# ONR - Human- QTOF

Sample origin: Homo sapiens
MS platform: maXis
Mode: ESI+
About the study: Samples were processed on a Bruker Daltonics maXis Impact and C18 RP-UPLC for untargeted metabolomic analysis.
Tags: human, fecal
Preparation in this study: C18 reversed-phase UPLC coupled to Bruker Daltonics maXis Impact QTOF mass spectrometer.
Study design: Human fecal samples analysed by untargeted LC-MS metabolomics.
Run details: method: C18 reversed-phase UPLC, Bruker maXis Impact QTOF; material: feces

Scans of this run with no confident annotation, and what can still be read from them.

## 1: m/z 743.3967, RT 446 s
97.101 46 C7H13+
125.097 136 C8H13O+
171.100 213
189.113 107 C9H17O4+
227.129 169
228.131 87
239.236 80 C16H31O+
313.276 41
483.366 999 C28H51O6+
484.370 212
485.377 65
740.447 89
741.415 87
741.482 77
Result: A weak lead: PI 25:1;O2, C34H63O15P, [M+H]+.

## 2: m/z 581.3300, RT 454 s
125.095 38
127.112 27 C8H15O+
171.103 44
189.112 18 C9H17O4+
211.093 109 C9H16NaO4+
227.129 57
228.135 16
249.107 36
301.143 43 C18H21O4+
371.244 61
372.243 18
391.217 19
393.226 222
394.228 62
437.211 65 C21H34NaO8+
438.219 23 C21H35NaO8+•
579.312 155
581.330 999 C29H50NaO10+ precursor
Result: Ion formula probably C29H50NaO10+.

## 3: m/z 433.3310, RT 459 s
147.116 104 C11H15+
159.115 59
161.132 121 C12H17+
173.130 67
175.146 54
213.165 42
255.210 999 C19H27+
256.214 232
273.221 752 C19H29O+
274.224 211
357.276 58 C24H37O2+
415.320 150 C27H43O3+
Result: C27H45O4+; most likely C27H44O4 as [M+H]+. No structure assigned. A better scan would help confirm this.

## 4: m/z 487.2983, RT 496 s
263.046 407 C13H12O4P+
264.051 59
319.108 557 C17H20O4P+
320.114 124
375.172 999 C21H28O4P+
376.174 242
431.237 100
485.306 99
Result: [M+H]+ of C29H43O4P; best candidate, uncertain: CC(C)(C)c1cc2c(c(C(C)(C)C)c1)OP(=O)(O)Oc1c(cc(C(C)(C)C)cc1C(C)(C)C)C2. Likely class: Organic phosphoric acids and derivatives.
Possible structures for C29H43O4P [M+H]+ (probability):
  CC(C)(C)c1cc2c(c(C(C)(C)C)c1)OP(=O)(O)Oc1c(cc(C(C)(C)C)cc1C(C)(C)C)C2 (53%)
  CC(C)(C)c1ccc2c(C(C)(C)C)c1Cc1c(C(C)(C)C)ccc(c1C(C)(C)C)OP(=O)(O)O2 (4%)
  COP1(=O)Oc2c(cc(C(C)(C)C)cc2C(C)(C)C)-c2cc(C(C)(C)C)cc(C(C)(C)C)c2O1 (4%)
  CC(C)(C)c1cc2c(c(C(C)(C)C)c1)Cc1c(cc(C(C)(C)C)cc1C(C)(C)C)OP(=O)(O)O2 (4%)
  not listed (35%)

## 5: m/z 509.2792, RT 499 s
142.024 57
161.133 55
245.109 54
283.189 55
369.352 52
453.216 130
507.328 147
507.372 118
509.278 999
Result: Composition C29H43NaO4P+; not identified further. Another ion of the same compound would help confirm this.

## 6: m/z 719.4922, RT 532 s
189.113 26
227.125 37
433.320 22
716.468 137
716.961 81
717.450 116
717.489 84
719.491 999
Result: Ion formula probably C36H72NaO12+. Another ion of the same compound would help confirm this.

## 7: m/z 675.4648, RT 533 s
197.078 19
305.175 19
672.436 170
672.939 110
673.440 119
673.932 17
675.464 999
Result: Ion formula probably C34H68NaO11+.

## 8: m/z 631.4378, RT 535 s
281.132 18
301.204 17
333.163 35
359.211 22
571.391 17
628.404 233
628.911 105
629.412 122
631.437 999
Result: Ion formula probably C32H64NaO10+.

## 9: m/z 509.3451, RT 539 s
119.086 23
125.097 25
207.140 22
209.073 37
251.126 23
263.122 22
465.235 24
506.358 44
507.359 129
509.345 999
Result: Ion formula probably C27H50NaO7+. A better scan would help confirm this.

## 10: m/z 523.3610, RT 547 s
93.070 17 C7H9+
123.041 28 C5H8NaO2+
123.082 13
209.079 34 C11H13O4+
211.094 162 C9H16NaO4+
212.095 18
223.090 16
265.105 24
267.119 69 C12H20NaO5+
313.273 112 C19H37O3+
314.277 38
520.365 13
521.346 158
523.359 999 C28H52NaO7+ precursor
Result: Ion formula probably C28H52NaO7+.

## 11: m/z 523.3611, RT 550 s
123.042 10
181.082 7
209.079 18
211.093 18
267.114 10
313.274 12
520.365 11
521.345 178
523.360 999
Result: Ion formula probably C28H52NaO7+.

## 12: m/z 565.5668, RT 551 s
109.101 50 C8H13+
193.081 69
237.104 46
281.293 148
282.279 629 C18H36NO+
283.281 84
299.304 254 C18H39N2O+
300.307 82
309.329 190
310.311 999 C20H40NO+
311.312 191
313.287 43
327.334 80
563.319 50
563.387 169
565.573 99
Result: [M+H]+ of C36H72N2O2; probably N-[2-(hexadecanoylamino)ethyl]octadecanamide, CCCCCCCCCCCCCCCCCC(=O)NCCNC(=O)CCCCCCCCCCCCCCC or a near isomer. Likely class: Fatty Acyls. A better scan would help confirm this.
Possible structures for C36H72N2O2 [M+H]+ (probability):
  N-[2-(hexadecanoylamino)ethyl]octadecanamide, CCCCCCCCCCCCCCCCCC(=O)NCCNC(=O)CCCCCCCCCCCCCCC (74%)
  not listed (26%)

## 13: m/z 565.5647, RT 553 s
109.065 56 C7H9O+
123.116 41 C9H15+
145.102 42
264.164 49
281.293 176
282.278 999 C18H36NO+
283.280 158
299.304 199 C18H39N2O+
309.325 213 C20H41N2+
310.311 911 C20H40NO+
311.312 257
327.338 275
328.342 90
495.368 43
563.380 169
565.572 57
Result: [M+H]+ of C36H72N2O2; probably N-[2-(hexadecanoylamino)ethyl]octadecanamide, CCCCCCCCCCCCCCCCCC(=O)NCCNC(=O)CCCCCCCCCCCCCCC or a near isomer. Likely class: Fatty Acyls.
Possible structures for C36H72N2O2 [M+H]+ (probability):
  N-[2-(hexadecanoylamino)ethyl]octadecanamide, CCCCCCCCCCCCCCCCCC(=O)NCCNC(=O)CCCCCCCCCCCCCCC (73%)
  not listed (27%)

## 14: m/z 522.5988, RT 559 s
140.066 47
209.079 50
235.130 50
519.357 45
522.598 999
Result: Ion formula probably C36H76N+. A better scan would help confirm this.

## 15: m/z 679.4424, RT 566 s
109.099 28
171.101 34 C9H15O3+
197.079 20 C8H14NaO4+
209.078 25 C9H14NaO4+
347.219 24 C19H32NaO4+
423.204 24
491.333 118
492.324 37
505.349 91
506.352 22
676.455 27
677.422 121
679.440 999 C36H64NaO10+ precursor
Result: Composition C36H64NaO10+; not identified further. Likely class: Glycerolipids. A better scan would help confirm this.

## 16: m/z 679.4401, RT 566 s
125.096 18 C8H13O+
149.129 17
157.087 18
197.075 55
209.078 16 C9H14NaO4+
211.094 50 C9H16NaO4+
213.111 24 C11H17O4+
227.127 37 C12H19O4+
291.202 19
311.290 18
423.198 117 C20H32NaO8+
491.335 53
505.350 71
506.356 29
676.444 33
676.500 30
677.429 87
679.438 999 C36H64NaO10+ precursor
Result: Ion formula probably C36H64NaO10+.

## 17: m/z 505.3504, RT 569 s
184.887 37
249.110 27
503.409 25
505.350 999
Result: Ion formula probably C28H50NaO6+. A better scan would help confirm this.

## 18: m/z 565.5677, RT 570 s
263.166 80
281.293 184 C18H37N2+
282.280 999 C18H36NO+
283.283 179
299.307 215 C18H39N2O+
300.307 82
309.327 193 C20H41N2+
310.311 872 C20H40NO+
311.316 200
327.337 304 C20H43N2O+
328.344 42
562.377 113
563.348 55
563.426 106
565.561 112 C36H73N2O2+ precursor
Result: [M+H]+ of C36H72N2O2; probably N-[2-(hexadecanoylamino)ethyl]octadecanamide, CCCCCCCCCCCCCCCCCC(=O)NCCNC(=O)CCCCCCCCCCCCCCC or a near isomer. Likely class: Fatty Acyls.
Possible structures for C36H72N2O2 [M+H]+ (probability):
  N-[2-(hexadecanoylamino)ethyl]octadecanamide, CCCCCCCCCCCCCCCCCC(=O)NCCNC(=O)CCCCCCCCCCCCCCC (73%)
  not listed (27%)

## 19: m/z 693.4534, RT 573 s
209.077 50 C9H14NaO4+
211.094 55 C9H16NaO4+
227.125 30 C10H20NaO4+
329.242 12
435.200 26 C21H32NaO8+
437.215 91 C21H34NaO8+
438.223 28
483.368 19 C28H51O6+
503.331 15 C28H48NaO6+
505.349 153
506.352 42
507.356 12
690.429 15
690.483 18
691.441 292
693.454 999 C37H66NaO10+ precursor
Result: Composition C37H66NaO10+; not identified further. Likely class: Glycerolipids.

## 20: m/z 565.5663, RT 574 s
140.068 45
165.089 40
263.161 398
264.164 76
267.267 41 C18H35O+
281.294 222 C18H37N2+
282.280 776 C18H36NO+
283.282 164
285.280 46
299.304 170 C18H39N2O+
300.310 67
309.325 136 C20H41N2+
310.310 999 C20H40NO+
311.311 156
327.337 215 C20H43N2O+
563.391 205
563.428 192
565.563 92 C36H73N2O2+ precursor
Result: [M+H]+ of C36H72N2O2; probably N-[2-(hexadecanoylamino)ethyl]octadecanamide, CCCCCCCCCCCCCCCCCC(=O)NCCNC(=O)CCCCCCCCCCCCCCC or a near isomer. Likely class: Fatty Acyls.
Possible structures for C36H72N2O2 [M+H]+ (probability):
  N-[2-(hexadecanoylamino)ethyl]octadecanamide, CCCCCCCCCCCCCCCCCC(=O)NCCNC(=O)CCCCCCCCCCCCCCC (76%)
  not listed (24%)

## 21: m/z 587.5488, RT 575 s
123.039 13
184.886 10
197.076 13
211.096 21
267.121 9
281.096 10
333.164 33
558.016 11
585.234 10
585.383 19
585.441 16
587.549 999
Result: Composition C36H72N2NaO2+; not identified further. Another ion of the same compound would help confirm this.

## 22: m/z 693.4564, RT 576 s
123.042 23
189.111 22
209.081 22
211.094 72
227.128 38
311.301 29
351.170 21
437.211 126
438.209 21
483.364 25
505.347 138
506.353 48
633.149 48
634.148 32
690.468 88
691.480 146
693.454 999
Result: Composition C37H66NaO10+; not identified further. A better scan would help confirm this.

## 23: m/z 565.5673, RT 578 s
263.160 46
281.294 221 C18H37N2+
282.279 955 C18H36NO+
283.282 160
299.304 231 C18H39N2O+
300.307 43
309.327 260 C20H41N2+
310.310 999 C20H40NO+
311.314 222
327.335 259 C20H43N2O+
328.340 80
563.380 76
563.426 76
565.567 107 C36H73N2O2+ precursor
Result: [M+H]+ of C36H72N2O2; probably N-[2-(hexadecanoylamino)ethyl]octadecanamide, CCCCCCCCCCCCCCCCCC(=O)NCCNC(=O)CCCCCCCCCCCCCCC or a near isomer. Likely class: Fatty Acyls.
Possible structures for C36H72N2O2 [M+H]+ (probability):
  N-[2-(hexadecanoylamino)ethyl]octadecanamide, CCCCCCCCCCCCCCCCCC(=O)NCCNC(=O)CCCCCCCCCCCCCCC (73%)
  not listed (27%)

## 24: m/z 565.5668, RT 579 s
263.162 83
281.293 117
282.279 999 C18H36NO+
283.282 173
299.304 198 C18H39N2O+
300.309 41
309.326 136 C20H41N2+
310.310 968 C20H40NO+
311.315 191
327.336 176 C20H43N2O+
328.335 40
563.391 53
565.568 89 C36H73N2O2+ precursor
Result: [M+H]+ of C36H72N2O2; probably N-[2-(hexadecanoylamino)ethyl]octadecanamide, CCCCCCCCCCCCCCCCCC(=O)NCCNC(=O)CCCCCCCCCCCCCCC or a near isomer. Likely class: Fatty Acyls.
Possible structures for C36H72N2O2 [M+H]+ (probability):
  N-[2-(hexadecanoylamino)ethyl]octadecanamide, CCCCCCCCCCCCCCCCCC(=O)NCCNC(=O)CCCCCCCCCCCCCCC (73%)
  not listed (27%)

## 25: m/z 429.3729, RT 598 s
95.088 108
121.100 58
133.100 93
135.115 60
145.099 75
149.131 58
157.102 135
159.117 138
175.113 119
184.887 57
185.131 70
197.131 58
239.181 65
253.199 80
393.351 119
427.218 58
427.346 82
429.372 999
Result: Composition C29H49O2+; not identified further.
